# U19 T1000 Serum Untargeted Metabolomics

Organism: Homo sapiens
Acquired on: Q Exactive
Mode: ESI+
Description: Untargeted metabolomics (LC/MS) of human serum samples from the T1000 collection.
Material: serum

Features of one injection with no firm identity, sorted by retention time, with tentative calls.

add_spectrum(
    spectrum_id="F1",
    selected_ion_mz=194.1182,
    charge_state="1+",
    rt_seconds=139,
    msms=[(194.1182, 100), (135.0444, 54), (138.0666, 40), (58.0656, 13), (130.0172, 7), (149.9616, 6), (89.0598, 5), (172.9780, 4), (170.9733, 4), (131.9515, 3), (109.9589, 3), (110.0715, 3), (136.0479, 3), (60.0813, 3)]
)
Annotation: Best ion formula, uncertain: C11H16NO2+.
Fragment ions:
194.1182: C11H16NO2+ precursor
135.0444: C8H7O2+
60.0813: C3H10N+
58.0656: C3H8N+
Ranked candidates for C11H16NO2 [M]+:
(3-carboxyphenyl)methyl-trimethylazanium, C[N+](C)(C)Cc1cccc(C(=O)O)c1, p=38%
(4-carboxyphenyl)methyl-trimethylazanium, C[N+](C)(C)Cc1ccc(C(=O)O)cc1, p=5%
other, p=57%

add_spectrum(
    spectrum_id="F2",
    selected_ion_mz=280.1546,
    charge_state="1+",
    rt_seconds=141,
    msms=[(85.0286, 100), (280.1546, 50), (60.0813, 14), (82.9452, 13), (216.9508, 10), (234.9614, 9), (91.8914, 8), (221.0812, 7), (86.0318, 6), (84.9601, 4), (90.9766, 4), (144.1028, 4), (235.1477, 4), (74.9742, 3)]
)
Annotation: Composition C15H22NO4+; not identified further. This scan alone may not settle the call.
Fragment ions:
280.1546: C15H22NO4+ precursor
221.0812: C12H13O4+
85.0286: C4H5O2+
60.0813: C3H10N+

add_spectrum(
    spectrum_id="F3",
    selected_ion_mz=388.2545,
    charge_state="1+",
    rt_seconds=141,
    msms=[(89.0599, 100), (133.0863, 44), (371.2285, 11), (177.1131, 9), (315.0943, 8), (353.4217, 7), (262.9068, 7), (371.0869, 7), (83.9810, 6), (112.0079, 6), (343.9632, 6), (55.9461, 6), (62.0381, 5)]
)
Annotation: [M+NH4]+ of C16H34O9; best candidate, uncertain: Octaethylene glycol, OCCOCCOCCOCCOCCOCCOCCOCCO. This scan alone may not settle the call.
Fragment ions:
371.2285: C16H35O9+
177.1131: C8H17O4+
133.0863: C6H13O3+
89.0599: C4H9O2+
Ranked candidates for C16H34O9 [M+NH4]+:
Octaethylene glycol, OCCOCCOCCOCCOCCOCCOCCOCCO, p=61%
other, p=39%

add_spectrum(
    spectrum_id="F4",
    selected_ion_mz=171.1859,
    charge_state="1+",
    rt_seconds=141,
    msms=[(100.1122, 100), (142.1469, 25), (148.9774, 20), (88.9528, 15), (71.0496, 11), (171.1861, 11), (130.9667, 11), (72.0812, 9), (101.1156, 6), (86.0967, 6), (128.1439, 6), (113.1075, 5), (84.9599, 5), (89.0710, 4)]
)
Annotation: Ion C10H23N2+, likely [M+H]+ of C10H22N2; structure open.
Fragment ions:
171.1861: C10H23N2+ precursor
128.1439: C8H18N+
113.1075: C6H13N2+
100.1122: C6H14N+
86.0967: C5H12N+
72.0812: C4H10N+

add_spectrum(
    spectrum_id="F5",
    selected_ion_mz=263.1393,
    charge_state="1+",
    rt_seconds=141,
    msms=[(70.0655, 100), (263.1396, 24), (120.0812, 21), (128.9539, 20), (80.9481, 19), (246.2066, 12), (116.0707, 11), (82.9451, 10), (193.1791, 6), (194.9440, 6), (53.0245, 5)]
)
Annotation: Likely Prolylyphenylalanine, O=C(O)C(Cc1ccccc1)NC(=O)C1CCCN1 or a close isomer (C14H18N2O3, [M+H]+). Likely class: Carboxylic acids and derivatives.
Fragment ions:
263.1396: C14H19N2O3+ precursor
120.0812: C8H10N+
116.0707: C5H10NO2+
70.0655: C4H8N+
Ranked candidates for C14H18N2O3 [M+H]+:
Prolylyphenylalanine, O=C(O)C(Cc1ccccc1)NC(=O)C1CCCN1, p=73%
other, p=27%

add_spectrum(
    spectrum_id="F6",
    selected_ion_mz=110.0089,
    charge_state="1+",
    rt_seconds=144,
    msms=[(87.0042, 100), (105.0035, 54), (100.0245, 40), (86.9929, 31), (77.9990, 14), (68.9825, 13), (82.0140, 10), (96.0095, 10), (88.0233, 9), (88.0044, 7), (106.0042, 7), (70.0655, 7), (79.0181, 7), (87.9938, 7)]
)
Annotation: Probably not a sample metabolite as such: magnesium adduct ion, MgC3H4NO2+.

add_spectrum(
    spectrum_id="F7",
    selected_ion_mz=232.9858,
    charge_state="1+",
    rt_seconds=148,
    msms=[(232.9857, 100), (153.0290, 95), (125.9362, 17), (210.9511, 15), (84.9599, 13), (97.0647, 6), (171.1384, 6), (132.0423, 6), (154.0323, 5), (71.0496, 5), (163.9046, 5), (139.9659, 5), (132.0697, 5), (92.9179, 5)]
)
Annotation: Mass differences fit SO3 to 153.0290.

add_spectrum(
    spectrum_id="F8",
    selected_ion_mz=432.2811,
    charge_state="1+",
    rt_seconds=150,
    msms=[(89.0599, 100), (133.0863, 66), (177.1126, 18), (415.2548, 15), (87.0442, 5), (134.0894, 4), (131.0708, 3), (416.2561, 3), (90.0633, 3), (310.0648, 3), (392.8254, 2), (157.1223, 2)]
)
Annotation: Likely Nonaethylene glycol, OCCOCCOCCOCCOCCOCCOCCOCCOCCO (C18H38O10, [M+NH4]+).
Fragment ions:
415.2548: C18H39O10+
177.1126: C8H17O4+
133.0863: C6H13O3+
89.0599: C4H9O2+
87.0442: C4H7O2+
Ranked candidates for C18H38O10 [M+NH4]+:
Nonaethylene glycol, OCCOCCOCCOCCOCCOCCOCCOCCOCCO, p=87%
other, p=13%

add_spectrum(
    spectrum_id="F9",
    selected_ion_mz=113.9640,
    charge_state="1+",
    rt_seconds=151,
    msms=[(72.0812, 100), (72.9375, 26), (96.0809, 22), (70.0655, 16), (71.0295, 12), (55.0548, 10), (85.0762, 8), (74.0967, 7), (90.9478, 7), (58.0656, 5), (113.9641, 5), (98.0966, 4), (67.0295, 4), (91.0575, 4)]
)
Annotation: Not annotated.

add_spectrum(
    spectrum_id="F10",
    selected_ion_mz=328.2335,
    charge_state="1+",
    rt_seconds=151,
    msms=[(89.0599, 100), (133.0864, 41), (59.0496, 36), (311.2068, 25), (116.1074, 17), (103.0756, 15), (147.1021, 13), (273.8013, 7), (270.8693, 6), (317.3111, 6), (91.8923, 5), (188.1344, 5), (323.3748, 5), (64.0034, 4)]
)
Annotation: [M+NH4]+ of C14H30O7; best candidate, uncertain: COCCOCCOCCOCCOCCOCCOC.
Fragment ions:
311.2068: C14H31O7+
147.1021: C7H15O3+
133.0864: C6H13O3+
103.0756: C5H11O2+
89.0599: C4H9O2+
59.0496: C3H7O+
Ranked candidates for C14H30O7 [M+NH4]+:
COCCOCCOCCOCCOCCOCCOC, p=58%
other, p=42%

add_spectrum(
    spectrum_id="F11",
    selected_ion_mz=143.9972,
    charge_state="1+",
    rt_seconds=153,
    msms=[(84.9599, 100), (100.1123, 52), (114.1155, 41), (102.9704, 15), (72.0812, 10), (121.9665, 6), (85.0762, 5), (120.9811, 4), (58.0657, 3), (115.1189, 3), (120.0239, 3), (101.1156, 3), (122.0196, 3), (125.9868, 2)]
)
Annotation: No confident match or formula.

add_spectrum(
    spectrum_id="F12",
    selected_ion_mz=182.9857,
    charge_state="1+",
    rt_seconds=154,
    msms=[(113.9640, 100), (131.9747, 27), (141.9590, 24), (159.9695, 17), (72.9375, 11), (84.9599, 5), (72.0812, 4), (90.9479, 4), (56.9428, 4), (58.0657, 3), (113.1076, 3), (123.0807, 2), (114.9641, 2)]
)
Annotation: Likely inorganic or metal-containing ion.

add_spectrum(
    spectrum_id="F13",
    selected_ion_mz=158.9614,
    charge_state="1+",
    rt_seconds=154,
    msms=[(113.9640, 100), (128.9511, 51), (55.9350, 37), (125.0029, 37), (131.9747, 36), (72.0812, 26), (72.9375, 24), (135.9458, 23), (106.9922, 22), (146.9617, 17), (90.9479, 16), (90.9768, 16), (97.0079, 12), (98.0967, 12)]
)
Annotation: Likely inorganic or metal-containing ion.

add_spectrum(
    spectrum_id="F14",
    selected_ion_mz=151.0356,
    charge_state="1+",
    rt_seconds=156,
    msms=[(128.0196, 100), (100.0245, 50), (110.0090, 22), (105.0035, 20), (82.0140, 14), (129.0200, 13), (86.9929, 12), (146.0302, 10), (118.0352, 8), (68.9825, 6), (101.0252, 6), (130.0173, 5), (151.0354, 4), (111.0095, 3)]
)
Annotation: Probably not a sample metabolite as such: magnesium adduct ion, MgC5H7N2O2+.

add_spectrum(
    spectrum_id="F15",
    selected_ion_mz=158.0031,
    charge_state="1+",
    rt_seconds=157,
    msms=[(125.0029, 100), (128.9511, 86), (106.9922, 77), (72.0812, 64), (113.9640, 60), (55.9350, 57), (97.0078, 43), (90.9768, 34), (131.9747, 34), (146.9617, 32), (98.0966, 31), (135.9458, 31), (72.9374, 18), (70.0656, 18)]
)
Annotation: Likely inorganic or metal-containing ion. This scan alone may not settle the call.

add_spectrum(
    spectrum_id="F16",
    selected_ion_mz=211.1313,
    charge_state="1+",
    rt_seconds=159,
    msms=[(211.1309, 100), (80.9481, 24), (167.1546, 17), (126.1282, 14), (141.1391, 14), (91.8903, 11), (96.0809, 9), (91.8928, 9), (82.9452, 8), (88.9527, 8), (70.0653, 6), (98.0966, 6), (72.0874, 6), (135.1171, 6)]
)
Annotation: Fragments with one fitting formula: 141.1391 C8H17N2+, 135.1171 C10H15+.

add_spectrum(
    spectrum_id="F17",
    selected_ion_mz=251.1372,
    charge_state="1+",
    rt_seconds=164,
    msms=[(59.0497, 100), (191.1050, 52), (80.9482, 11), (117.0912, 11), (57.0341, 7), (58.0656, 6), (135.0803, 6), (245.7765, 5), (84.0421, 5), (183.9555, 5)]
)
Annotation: Fragments with one fitting formula: 135.0803 C9H11O+, 117.0912 C6H13O2+, 59.0497 C3H7O+, 58.0656 C3H8N+, 57.0341 C3H5O+. Ranked ion formulas (unconfirmed): C11H20N2NaO3+, score 0.10.

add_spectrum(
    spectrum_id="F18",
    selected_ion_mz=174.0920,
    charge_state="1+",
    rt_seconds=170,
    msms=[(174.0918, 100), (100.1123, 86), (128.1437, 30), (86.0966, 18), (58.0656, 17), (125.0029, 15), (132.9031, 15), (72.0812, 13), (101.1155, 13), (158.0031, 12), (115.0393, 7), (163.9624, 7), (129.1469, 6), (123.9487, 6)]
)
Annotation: Best ion formula, uncertain: C11H12NO+. This scan alone may not settle the call.

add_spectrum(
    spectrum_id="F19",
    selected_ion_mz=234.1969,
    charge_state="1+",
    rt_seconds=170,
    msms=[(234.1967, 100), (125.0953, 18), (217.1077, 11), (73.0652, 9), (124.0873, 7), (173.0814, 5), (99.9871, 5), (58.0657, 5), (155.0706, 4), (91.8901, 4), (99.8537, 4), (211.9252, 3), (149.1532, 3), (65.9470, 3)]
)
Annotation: Fragments with one fitting formula: 124.0873 C6H10N3+, 58.0657 C3H8N+.

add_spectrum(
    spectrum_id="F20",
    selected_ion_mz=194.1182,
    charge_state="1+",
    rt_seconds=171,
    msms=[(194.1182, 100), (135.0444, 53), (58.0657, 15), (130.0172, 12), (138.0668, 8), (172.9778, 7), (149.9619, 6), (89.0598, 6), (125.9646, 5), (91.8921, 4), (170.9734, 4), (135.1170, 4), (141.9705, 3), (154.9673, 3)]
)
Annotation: Best ion formula, uncertain: C11H16NO2+.
Fragment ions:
194.1182: C11H16NO2+ precursor
135.1170: C10H15+
135.0444: C8H7O2+
58.0657: C3H8N+
Ranked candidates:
(3-carboxyphenyl)methyl-trimethylazanium, C[N+](C)(C)Cc1cccc(C(=O)O)c1 as [M]+, p=34%
(4-carboxyphenyl)methyl-trimethylazanium, C[N+](C)(C)Cc1ccc(C(=O)O)cc1 as [M]+, p=12%
1,3-Benzodioxolylbutanamine, CCC(N)Cc1ccc2c(c1)OCO2 as [M+H]+, p=5%
other, p=49%

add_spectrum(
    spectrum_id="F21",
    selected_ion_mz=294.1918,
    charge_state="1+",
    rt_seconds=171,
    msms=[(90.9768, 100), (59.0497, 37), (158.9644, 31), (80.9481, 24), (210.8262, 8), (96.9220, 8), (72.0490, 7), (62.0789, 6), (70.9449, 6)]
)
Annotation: Likely inorganic or metal-containing ion.

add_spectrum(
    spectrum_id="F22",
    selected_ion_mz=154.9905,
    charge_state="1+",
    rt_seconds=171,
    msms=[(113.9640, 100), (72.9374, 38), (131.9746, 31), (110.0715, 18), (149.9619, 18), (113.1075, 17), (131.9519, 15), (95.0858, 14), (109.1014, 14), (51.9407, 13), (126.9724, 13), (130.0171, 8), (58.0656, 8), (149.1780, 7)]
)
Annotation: Probably not a sample metabolite as such: iron adduct ion, FeC4H7N2O+.

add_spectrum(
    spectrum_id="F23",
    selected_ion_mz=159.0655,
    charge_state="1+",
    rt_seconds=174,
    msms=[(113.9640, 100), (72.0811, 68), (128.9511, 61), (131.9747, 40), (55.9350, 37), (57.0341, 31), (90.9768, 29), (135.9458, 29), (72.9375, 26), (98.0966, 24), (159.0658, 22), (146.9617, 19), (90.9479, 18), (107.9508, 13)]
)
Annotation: Fragments with one fitting formula: 57.0341 C3H5O+.

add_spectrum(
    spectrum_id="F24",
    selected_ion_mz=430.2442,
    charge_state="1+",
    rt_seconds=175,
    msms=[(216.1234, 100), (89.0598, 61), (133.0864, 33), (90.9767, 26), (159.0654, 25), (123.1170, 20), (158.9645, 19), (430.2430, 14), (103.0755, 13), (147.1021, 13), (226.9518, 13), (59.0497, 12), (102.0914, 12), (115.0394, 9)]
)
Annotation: [M+H]+ of C21H35NO8; best candidate, uncertain: COC(=O)CCC(=O)OCCN1C(C)(C)CC(OC(=O)CCC(=O)OC)CC1(C)C.
Fragment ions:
430.2430: C21H36NO8+ precursor
216.1234: C10H18NO4+
159.0654: C7H11O4+
147.1021: C7H15O3+
133.0864: C6H13O3+
123.1170: C9H15+
115.0394: C5H7O3+
103.0755: C5H11O2+
102.0914: C5H12NO+
89.0598: C4H9O2+
59.0497: C3H7O+
Ranked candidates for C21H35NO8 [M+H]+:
COC(=O)CCC(=O)OCCN1C(C)(C)CC(OC(=O)CCC(=O)OC)CC1(C)C, p=66%
other, p=34%

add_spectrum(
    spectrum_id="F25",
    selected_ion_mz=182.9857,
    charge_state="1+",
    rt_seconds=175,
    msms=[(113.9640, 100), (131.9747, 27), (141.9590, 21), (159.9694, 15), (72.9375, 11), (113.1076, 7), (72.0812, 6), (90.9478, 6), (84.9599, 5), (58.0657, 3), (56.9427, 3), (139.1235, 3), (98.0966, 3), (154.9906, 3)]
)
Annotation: Likely inorganic or metal-containing ion.

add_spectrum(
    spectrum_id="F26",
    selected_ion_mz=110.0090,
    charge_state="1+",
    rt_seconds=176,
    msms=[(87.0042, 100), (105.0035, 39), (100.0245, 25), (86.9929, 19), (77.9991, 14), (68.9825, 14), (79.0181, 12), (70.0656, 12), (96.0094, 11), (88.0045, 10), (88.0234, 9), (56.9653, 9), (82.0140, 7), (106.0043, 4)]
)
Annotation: Probably not a sample metabolite as such: magnesium adduct ion, MgC3H4NO2+.

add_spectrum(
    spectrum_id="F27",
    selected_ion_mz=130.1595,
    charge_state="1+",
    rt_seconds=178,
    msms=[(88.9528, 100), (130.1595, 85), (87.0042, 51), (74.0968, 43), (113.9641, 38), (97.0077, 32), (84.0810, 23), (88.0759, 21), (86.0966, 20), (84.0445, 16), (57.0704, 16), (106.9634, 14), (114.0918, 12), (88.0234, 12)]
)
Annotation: Best ion formula, uncertain: C8H20N+. This scan alone may not settle the call. Much of the strong signal is not assigned to this ion.

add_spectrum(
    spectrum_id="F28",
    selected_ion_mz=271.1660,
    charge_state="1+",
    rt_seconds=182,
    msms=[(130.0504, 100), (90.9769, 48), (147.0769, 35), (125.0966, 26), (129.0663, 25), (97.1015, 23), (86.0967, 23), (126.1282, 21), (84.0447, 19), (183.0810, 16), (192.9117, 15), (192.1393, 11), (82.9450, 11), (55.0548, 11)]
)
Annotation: Probably FA 8:1 amide of glutamine, C13H22N2O4, as [M+H]+.
Fragment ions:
192.1393: C12H18NO+
147.0769: C5H11N2O3+
130.0504: C5H8NO3+
129.0663: C5H9N2O2+
126.1282: C8H16N+
125.0966: C8H13O+
97.1015: C7H13+
86.0967: C5H12N+
84.0447: C4H6NO+
55.0548: C4H7+

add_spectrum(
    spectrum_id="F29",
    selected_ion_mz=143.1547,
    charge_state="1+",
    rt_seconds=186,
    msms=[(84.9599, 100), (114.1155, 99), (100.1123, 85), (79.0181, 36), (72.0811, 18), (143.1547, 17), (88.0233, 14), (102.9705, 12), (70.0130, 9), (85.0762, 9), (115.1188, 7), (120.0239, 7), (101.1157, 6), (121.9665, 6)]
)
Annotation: Ion C8H19N2+, likely [M+H]+ of C8H18N2; structure open.
Fragment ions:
143.1547: C8H19N2+ precursor
100.1123: C6H14N+
85.0762: C4H9N2+
72.0811: C4H10N+
